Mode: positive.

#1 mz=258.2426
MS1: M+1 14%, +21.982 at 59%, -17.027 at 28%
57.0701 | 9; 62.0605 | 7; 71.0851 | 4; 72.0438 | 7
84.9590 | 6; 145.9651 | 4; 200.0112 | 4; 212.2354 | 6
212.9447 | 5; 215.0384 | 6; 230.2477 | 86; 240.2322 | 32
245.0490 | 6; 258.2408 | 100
Neutral losses: H2O to 240.2322, CO to 230.2477. Candidate ion formulas, none certain: C15H32NO2+ 0.96. The first would be C15H31NO2 as [M+H]+. Under C15H32NO2+: fragment formulas: 240.2322 C15H30NO+, 230.2477 C14H32NO+, 72.0438 C3H6NO+, 71.0851 C5H11+, 62.0605 C2H8NO+, 57.0701 C4H9+. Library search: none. Eluted at 14.8 min. Collision energy 32.

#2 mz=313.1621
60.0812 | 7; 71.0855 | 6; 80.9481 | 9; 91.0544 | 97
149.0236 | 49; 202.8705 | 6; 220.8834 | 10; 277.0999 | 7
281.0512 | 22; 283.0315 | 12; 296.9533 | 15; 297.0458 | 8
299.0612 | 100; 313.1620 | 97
By mass alone: 91.0544 C7H7+, 71.0855 C5H11+, 60.0812 C3H10N+. Commonly read as 91.0544 (benzyl or tropylium), though other structures fit. No formula scored well. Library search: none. The spectrum may be mixed. Eluted at 14.7 min. Collision energy 32.

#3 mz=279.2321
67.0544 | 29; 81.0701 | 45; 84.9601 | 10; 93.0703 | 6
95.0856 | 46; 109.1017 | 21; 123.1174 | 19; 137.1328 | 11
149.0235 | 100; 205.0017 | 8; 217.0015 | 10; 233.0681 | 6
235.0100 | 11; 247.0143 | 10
The ion is C18H31O2+. This scan alone may not settle the call. Confidence 0.98. The spectrum may be mixed. Eluted at 14.8 min. Collision energy 32.
Peak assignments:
- 67.0544: C5H7+
- 81.0701: C6H9+ (loss of C12H22O2)
- 93.0703: C7H9+ (loss of C11H22O2)
- 95.0856: C7H11+ (loss of C11H20O2)
- 109.1017: C8H13+ (loss of C10H18O2)
- 123.1174: C9H15+ (loss of C9H16O2)
- 137.1328: C10H17+ (loss of C8H14O2)

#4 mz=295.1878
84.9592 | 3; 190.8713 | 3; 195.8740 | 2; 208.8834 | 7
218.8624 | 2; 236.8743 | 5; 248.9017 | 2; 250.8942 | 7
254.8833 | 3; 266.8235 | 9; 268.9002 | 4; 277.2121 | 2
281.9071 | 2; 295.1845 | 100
Reads as inorganic or metal-containing ion. Confidence 0.80. The spectrum may be mixed. Eluted at 14.9 min. Collision energy 32.

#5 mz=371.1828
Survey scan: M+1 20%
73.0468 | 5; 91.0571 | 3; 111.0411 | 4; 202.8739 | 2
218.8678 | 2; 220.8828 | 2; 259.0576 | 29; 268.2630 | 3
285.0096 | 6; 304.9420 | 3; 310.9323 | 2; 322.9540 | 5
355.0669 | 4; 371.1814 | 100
Likely formula C20H28O5 ([M+Na]+, ion C20H28NaO5+). Confidence 0.82. Eluted at 14.8 min. Collision energy 32.
Peak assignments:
- 111.0411: C4H8NaO2+
- 259.0576: C12H12NaO5+ (loss of C8H16)
- 371.1814: precursor

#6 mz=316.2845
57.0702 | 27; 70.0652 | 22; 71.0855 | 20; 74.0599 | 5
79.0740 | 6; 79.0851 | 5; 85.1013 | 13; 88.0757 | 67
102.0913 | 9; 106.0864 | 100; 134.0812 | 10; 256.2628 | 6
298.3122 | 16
Likely formula C18H37NO3 ([M+H]+, ion C18H38NO3+). Confidence 0.70. The spectrum may be mixed. Eluted at 14.8 min. Collision energy 32.
Structure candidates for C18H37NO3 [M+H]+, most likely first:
- 0.25 N,N-bis(2-hydroxyethyl)tetradecanamide, CCCCCCCCCCCCCC(=O)N(CCO)CCO
- 0.75 none of these
Peak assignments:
- 57.0702: C4H9+
- 70.0652: C4H8N+
- 71.0855: C5H11+
- 74.0599: C3H8NO+
- 85.1013: C6H13+
- 88.0757: C4H10NO+
- 102.0913: C5H12NO+
- 106.0864: C4H12NO2+
- 134.0812: C5H12NO3+ (loss of C13H26)
- 256.2628: C16H34NO+ (loss of C2H4O2)

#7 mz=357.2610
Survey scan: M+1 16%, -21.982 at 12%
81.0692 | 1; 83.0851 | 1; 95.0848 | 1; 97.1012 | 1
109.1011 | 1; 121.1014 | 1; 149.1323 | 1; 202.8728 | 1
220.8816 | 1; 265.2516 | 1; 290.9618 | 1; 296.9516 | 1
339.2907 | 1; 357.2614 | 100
The ion is C18H38NaO5+. This ion alone may not settle the call. Eluted at 14.9 min. Collision energy 32.

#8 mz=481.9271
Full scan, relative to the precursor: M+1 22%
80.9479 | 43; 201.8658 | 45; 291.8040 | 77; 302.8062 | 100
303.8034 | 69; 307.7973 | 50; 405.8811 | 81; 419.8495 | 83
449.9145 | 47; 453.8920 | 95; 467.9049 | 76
Reads as inorganic or metal-containing ion. Confidence 0.80. Eluted at 14.7 min. Collision energy 32.

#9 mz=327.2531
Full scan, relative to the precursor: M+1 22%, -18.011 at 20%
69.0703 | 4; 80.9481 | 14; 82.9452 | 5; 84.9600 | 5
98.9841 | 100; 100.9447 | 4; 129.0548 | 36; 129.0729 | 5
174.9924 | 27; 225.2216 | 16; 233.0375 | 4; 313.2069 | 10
Tentative composition C19H35O4+. This ion alone may not settle the call. Much of the strong signal is not assigned to this ion. Eluted at 14.8 min. Collision energy 32.

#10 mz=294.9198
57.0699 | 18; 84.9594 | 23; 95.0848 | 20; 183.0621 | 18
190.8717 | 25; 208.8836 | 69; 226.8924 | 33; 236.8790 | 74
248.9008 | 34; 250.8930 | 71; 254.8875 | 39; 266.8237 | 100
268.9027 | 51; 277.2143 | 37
Reads as inorganic or metal-containing ion. Confidence 0.80. The spectrum may be mixed. Eluted at 14.9 min. Collision energy 32.

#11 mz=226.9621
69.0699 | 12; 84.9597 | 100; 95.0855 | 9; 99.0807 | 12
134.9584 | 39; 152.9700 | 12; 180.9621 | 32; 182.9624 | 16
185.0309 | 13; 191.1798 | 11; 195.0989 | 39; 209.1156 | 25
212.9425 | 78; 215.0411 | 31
No formula scored well. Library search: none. The spectrum may be mixed. Eluted at 14.8 min. Collision energy 32.

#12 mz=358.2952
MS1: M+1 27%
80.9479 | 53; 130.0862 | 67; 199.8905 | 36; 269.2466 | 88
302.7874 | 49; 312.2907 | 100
Tentative composition C20H40NO4+. Eluted at 14.8 min. Collision energy 32.

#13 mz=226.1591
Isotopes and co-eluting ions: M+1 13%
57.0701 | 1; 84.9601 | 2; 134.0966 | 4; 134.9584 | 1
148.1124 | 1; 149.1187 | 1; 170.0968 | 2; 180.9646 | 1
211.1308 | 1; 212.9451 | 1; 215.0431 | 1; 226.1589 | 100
The ion is C16H20N+. Eluted at 14.9 min. Collision energy 32.

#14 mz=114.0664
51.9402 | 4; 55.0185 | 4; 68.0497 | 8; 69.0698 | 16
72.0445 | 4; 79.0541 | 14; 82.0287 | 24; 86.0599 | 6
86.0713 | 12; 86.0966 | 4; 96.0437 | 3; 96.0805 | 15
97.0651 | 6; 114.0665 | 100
The ion is C4H8N3O+. The spectrum may be mixed. Eluted at 14.8 min. Collision energy 32.

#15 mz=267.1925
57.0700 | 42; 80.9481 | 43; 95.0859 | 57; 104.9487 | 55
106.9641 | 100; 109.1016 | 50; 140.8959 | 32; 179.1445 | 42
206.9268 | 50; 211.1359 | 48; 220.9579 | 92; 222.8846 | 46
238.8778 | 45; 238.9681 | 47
Reads as inorganic or metal-containing ion. This scan alone may not settle the call. Confidence 0.78. The spectrum may be mixed. Eluted at 14.8 min. Collision energy 32.

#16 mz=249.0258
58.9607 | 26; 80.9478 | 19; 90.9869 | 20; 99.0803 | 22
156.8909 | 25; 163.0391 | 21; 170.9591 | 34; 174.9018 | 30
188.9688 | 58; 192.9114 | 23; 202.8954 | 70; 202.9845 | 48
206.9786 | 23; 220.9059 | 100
Reads as inorganic or metal-containing ion. Confidence 0.80. The spectrum may be mixed. Eluted at 14.8 min. Collision energy 32.

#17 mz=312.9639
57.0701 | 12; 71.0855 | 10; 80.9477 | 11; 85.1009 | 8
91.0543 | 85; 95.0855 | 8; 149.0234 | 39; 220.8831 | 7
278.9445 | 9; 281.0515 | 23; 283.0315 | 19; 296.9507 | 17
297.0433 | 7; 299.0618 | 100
By mass alone: 95.0855 C7H11+, 91.0543 C7H7+, 85.1009 C6H13+, 71.0855 C5H11+, 57.0701 C4H9+. Commonly read as 91.0543 (benzyl or tropylium), though other structures fit. No formula scored well. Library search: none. The spectrum may be mixed. Eluted at 14.9 min. Collision energy 32.

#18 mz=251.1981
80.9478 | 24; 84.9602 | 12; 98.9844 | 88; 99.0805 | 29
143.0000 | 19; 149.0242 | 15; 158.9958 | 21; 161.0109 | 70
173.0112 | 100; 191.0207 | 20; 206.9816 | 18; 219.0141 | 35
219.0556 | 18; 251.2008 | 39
By mass alone: 99.0805 C6H11O+. No formula scored well. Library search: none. The spectrum may be mixed. Eluted at 14.8 min. Collision energy 32.

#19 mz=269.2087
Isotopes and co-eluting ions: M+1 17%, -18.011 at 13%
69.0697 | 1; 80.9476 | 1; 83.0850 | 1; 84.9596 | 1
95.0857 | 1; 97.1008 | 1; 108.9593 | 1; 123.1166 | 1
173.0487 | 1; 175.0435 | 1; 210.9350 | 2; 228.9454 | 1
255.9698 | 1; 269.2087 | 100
By mass alone: 69.0697 C5H9+. No formula scored well. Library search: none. Eluted at 14.8 min. Collision energy 32.

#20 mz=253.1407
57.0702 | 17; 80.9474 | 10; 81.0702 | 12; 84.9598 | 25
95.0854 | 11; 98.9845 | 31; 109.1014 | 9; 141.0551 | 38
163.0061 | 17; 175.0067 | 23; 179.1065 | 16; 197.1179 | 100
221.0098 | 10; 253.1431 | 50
By mass alone: 109.1014 C8H13+, 95.0854 C7H11+, 81.0702 C6H9+, 57.0702 C4H9+. No formula scored well. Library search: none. The spectrum may be mixed. Eluted at 14.7 min. Collision energy 32.

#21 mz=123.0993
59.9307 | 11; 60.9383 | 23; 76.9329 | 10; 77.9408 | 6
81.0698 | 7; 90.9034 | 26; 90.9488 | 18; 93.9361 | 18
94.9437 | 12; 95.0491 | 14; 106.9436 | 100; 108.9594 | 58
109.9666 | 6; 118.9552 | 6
No formula scored well. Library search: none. The spectrum may be mixed. Eluted at 14.9 min. Collision energy 32.

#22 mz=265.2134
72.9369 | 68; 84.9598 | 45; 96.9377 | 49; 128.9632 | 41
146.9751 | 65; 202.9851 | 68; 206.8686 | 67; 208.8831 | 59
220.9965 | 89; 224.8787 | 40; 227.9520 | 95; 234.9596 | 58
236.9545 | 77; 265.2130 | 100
No formula scored well. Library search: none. The spectrum may be mixed. Eluted at 14.8 min. Collision energy 32.

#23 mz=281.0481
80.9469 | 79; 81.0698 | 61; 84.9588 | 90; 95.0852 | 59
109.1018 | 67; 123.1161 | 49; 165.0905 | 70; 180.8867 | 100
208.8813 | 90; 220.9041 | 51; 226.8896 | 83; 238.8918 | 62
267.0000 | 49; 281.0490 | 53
Reads as inorganic or metal-containing ion. This scan alone may not settle the call. Confidence 0.78. The spectrum may be mixed. Eluted at 14.8 min. Collision energy 32.

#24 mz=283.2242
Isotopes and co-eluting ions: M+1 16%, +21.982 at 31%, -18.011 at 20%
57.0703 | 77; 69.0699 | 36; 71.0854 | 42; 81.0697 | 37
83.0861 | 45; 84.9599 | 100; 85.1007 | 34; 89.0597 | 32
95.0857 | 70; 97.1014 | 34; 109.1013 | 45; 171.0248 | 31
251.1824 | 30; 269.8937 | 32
By mass alone: 89.0597 C4H9O2+, 85.1007 C6H13+, 83.0861 C6H11+, 81.0697 C6H9+, 71.0854 C5H11+, 69.0699 C5H9+, 57.0703 C4H9+. Commonly read as 89.0597 (polyethylene glycol unit), though other structures fit. No formula scored well. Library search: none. Eluted at 14.8 min. Collision energy 32.

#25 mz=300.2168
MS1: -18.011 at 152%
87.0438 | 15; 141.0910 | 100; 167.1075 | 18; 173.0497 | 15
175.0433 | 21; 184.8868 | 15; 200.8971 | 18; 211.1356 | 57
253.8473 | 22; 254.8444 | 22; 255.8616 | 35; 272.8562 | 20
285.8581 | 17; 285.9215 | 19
By mass alone: 141.0910 C8H13O2+, 87.0438 C4H7O2+. No formula scored well. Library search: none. Eluted at 14.8 min. Collision energy 32.

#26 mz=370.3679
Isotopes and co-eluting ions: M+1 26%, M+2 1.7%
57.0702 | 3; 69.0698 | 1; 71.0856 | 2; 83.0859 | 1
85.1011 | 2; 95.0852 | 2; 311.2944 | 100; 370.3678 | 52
Likely Choline stearate, CCCCCCCCCCCCCCCCCC(=O)OCC[N+](C)(C)C or a close isomer (C23H48NO2, [M]+). Likely class: Organonitrogen compounds. Confidence 0.79. Eluted at 14.9 min. Collision energy 32.
Structure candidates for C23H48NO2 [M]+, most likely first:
- 0.79 Choline stearate, CCCCCCCCCCCCCCCCCC(=O)OCC[N+](C)(C)C
- 0.21 none of these
Peak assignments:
- 311.2944: C20H39O2+ (loss of C3H9N)
- 370.3678: precursor

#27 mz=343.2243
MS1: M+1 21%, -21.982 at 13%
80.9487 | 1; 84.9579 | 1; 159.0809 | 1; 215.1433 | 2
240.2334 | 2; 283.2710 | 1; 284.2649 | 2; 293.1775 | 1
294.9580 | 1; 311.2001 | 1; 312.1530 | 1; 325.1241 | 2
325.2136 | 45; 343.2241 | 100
Tentative composition C20H32NaO3+. Confidence 0.65. Eluted at 14.9 min. Collision energy 32.
Structure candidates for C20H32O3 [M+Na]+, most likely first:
- 0.04 Isonerylgeraniol-18-oic acid, CC(C)=CCCC(=CCCC(C)=CCCC(C)=CCO)C(=O)O
- 0.04 CC(C)=CCCC(=CCCC(C=O)=CCCC(C)=CCO)CO
- 0.03 omega-hydroxygeranylgeranic acid, CC(=CCCC(C)=CCCC(C)=CCCC(C)=CC(=O)O)CO
- 0.89 none of these
Peak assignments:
- 325.2136: C20H30NaO2+ (loss of H2O)
- 343.2241: precursor

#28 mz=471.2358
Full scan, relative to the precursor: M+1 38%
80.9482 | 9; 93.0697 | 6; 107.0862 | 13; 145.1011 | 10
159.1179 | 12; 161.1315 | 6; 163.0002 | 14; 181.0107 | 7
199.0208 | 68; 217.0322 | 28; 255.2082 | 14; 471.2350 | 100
Tentative composition C25H36NaO7+. Confidence 0.82. Eluted at 14.8 min. Collision energy 32.
Peak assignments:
- 93.0697: C7H9+
- 107.0862: C8H11+
- 145.1011: C11H13+
- 159.1179: C12H15+
- 163.0002: C6H4NaO4+
- 181.0107: C6H6NaO5+
- 199.0208: C6H8NaO6+
- 217.0322: C6H10NaO7+
- 471.2350: precursor

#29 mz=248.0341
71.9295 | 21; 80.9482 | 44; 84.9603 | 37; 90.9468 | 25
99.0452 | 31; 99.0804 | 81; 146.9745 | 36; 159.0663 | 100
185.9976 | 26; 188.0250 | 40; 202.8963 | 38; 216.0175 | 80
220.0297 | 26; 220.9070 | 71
Reads as inorganic or metal-containing ion. Confidence 0.80. The spectrum may be mixed. Eluted at 14.8 min. Collision energy 32.

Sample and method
Organism or sample type: Homo sapiens
Mass spectrometer: Thermo Q Exactive HF-X Orbitrap
Preparation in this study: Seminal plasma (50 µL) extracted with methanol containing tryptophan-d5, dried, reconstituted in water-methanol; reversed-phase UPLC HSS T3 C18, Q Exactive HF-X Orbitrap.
Clinical group: low semen quality
Birth outcome: Not-live birth
Material: seminal plasma
Sample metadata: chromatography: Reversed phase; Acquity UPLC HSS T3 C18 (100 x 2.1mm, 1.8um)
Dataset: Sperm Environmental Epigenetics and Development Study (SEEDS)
